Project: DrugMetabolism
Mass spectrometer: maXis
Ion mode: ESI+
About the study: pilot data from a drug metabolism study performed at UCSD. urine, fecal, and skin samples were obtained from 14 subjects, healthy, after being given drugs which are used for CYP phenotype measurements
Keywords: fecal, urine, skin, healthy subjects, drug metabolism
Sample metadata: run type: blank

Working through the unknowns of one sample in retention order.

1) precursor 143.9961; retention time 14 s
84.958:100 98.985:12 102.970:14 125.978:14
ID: Likely inorganic or metal-containing ion. A better scan would help confirm this. Estimated probability 0.78.

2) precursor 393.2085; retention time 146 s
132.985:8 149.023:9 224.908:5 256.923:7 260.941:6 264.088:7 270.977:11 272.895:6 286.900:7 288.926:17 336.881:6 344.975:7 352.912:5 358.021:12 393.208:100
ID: Ion formula C16H34NaO9+; adduct and structure open. This ion alone may not settle the call.

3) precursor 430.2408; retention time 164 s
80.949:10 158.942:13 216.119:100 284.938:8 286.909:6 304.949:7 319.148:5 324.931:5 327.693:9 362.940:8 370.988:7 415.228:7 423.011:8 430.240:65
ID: Ion formula C21H36NO8+; adduct and structure open. A better scan would help confirm this. Some main peaks are unassigned, so the spectrum may be mixed.

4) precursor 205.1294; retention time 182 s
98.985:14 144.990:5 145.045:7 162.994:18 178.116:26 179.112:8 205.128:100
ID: Ion formula C10H18N2NaO+; adduct and structure open. A better scan would help confirm this.

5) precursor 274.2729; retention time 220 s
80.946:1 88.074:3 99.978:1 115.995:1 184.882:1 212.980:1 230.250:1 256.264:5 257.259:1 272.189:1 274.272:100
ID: Ion C16H36NO2+, likely [M+H]+ of C16H35NO2; structure open.

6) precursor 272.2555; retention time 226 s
83.022:8 152.943:5 254.248:100[C16H32NO+] 255.080:8 255.248:18 256.256:4 257.006:4 257.051:5 272.255:89[C16H34NO2+ precursor]
ID: Ion formula C16H34NO2+; adduct and structure open. A better scan would help confirm this. Estimated probability 0.96.

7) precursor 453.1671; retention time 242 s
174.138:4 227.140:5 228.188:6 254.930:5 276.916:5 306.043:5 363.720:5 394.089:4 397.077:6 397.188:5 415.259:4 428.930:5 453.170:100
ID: Best ion formula, uncertain: C24H30KO6+. This ion alone may not settle the call.

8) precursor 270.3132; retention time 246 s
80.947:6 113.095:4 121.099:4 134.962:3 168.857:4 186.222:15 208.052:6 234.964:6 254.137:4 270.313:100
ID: Best ion formula, uncertain: C18H40N+. A better scan would help confirm this.
